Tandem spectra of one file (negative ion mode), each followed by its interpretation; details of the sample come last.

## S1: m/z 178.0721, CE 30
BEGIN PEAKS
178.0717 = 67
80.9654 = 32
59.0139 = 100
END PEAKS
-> Ion C6H12NO5-, likely [M-H]- of C6H13NO5; structure open. This scan alone may not settle the call. The spectrum may be mixed. tR 3.2 min.
Assigned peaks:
178.0717 precursor
59.0139 C2H3O2-
Candidates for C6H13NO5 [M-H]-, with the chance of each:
Kanosamine, NC(C(O)C=O)C(O)C(O)CO, p=0.08
Glucosamine, NC1C(O)OC(CO)C(O)C1O, p=0.04
not listed, p=0.88

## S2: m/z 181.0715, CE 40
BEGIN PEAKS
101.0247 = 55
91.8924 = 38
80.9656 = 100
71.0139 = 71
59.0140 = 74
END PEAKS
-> Composition C6H13O6-; not identified further. tR 3.2 min.
Assigned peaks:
101.0247 C4H5O3-
71.0139 C3H3O2-
59.0140 C2H3O2-

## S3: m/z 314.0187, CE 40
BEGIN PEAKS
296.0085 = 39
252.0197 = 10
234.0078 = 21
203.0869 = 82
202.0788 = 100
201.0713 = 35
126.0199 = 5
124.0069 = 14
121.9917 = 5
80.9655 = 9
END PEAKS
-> Likely calcium adduct ion: CaC10H12NO8-. tR 3.2 min.

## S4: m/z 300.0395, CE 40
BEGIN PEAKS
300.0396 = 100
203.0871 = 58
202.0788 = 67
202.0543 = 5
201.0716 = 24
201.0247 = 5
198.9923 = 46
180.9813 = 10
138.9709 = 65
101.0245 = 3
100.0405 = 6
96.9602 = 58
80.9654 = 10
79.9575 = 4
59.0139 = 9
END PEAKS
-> Composition C8H14NO9S-; not identified further. Class: Organooxygen compounds. tR 3.2 min.
Assigned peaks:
300.0396 precursor
201.0247 C4H9O9-
198.9923 C4H7O7S-
180.9813 C4H5O6S-
138.9709 C2H3O5S-
101.0245 C4H5O3-
100.0405 C4H6NO2-
96.9602 HO4S-
80.9654 HO3S-
59.0139 C2H3O2-

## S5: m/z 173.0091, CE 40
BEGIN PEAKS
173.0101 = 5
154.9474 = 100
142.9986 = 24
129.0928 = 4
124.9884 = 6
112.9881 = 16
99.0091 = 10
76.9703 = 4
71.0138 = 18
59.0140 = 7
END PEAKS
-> Composition C6H5O6-; not identified further. tR 3.2 min.

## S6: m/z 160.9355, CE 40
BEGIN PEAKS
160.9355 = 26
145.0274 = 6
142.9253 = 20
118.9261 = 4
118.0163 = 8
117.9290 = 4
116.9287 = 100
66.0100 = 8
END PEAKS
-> Reads as inorganic or metal-containing ion. tR 3.2 min.

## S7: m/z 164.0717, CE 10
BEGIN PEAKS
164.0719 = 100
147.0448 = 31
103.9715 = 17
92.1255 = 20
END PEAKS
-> Ion C9H10NO2-, likely [M-H]- of C9H11NO2; structure open. The spectrum may be mixed. tR 3.2 min.

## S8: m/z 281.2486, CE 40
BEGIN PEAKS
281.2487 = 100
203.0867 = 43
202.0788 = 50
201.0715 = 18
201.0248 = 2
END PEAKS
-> Composition C18H33O2-; not identified further. Some main peaks are unassigned, so the spectrum may be mixed. tR 3.2 min.

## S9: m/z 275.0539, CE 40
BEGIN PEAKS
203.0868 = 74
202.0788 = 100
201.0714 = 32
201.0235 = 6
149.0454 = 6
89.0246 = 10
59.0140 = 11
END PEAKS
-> Fragments with one fitting formula: 149.0454 C5H9O5-, 89.0246 C3H5O3-, 59.0140 C2H3O2-. tR 3.2 min.

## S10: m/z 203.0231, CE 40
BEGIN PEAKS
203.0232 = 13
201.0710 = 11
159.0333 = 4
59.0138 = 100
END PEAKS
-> Fragments with one fitting formula: 59.0138 C2H3O2-. Ranked ion formulas (unconfirmed): C6H8N2O4P- (61% of fragment height); C4H11O7S- (45% of fragment height). tR 3.3 min.

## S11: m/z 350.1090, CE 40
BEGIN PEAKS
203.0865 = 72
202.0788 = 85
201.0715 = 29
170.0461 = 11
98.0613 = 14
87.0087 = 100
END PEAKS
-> Tentative composition C13H20NO10-. tR 3.3 min.

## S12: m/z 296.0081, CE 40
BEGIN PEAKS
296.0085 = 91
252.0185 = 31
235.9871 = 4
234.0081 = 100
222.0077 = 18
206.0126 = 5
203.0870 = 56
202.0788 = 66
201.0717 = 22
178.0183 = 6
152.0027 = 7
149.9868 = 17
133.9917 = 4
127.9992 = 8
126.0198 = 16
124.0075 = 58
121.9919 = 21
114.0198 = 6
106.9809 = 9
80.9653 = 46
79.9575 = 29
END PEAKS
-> Ion C8H10NO9S-, likely [M-H]- of C8H11NO9S; structure open. tR 3.2 min.
Assigned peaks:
296.0085 precursor
252.0185 C7H10NO7S-
235.9871 C6H6NO7S-
234.0081 C7H8NO6S-
222.0077 C6H8NO6S-
206.0126 C6H8NO5S-
178.0183 C5H8NO4S-
152.0027 C3H6NO4S-
149.9868 C3H4NO4S-
133.9917 C3H4NO3S-
127.9992 C4H2NO4-
126.0198 C5H4NO3-
124.0075 C2H6NO3S-
121.9919 C2H4NO3S-
114.0198 C4H4NO3-
106.9809 C2H3O3S-
80.9653 HO3S-

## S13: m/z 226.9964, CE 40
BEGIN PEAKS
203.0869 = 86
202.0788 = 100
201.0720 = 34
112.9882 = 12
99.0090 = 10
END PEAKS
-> Tentative composition C6H8ClO7-. Another ion of the same compound would help confirm this. Some main peaks are unassigned, so the spectrum may be mixed. tR 3.2 min.

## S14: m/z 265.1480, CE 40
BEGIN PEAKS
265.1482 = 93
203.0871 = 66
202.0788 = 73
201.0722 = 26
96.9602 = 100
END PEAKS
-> Likely Dodecyl sulfate, CCCCCCCCCCCCOS(=O)(=O)O or a close isomer (C12H26O4S, [M-H]-). tR 3.2 min.

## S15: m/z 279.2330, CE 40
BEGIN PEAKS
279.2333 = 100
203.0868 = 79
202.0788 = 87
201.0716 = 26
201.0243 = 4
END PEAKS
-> Tentative composition C18H31O2-. Some main peaks are unassigned, so the spectrum may be mixed. tR 3.2 min.

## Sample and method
Acquired on: Thermo Orbitrap Exploris 120
Preparation in this study: Colon (25 mg) homogenised in cold 80% methanol, dried, reconstituted; HILIC ( Premier ZHILIC) on Orbitrap Exploris 120, negative ESI, m/z 70-1050, pooled QC runs.
Run type: pooled QC
Run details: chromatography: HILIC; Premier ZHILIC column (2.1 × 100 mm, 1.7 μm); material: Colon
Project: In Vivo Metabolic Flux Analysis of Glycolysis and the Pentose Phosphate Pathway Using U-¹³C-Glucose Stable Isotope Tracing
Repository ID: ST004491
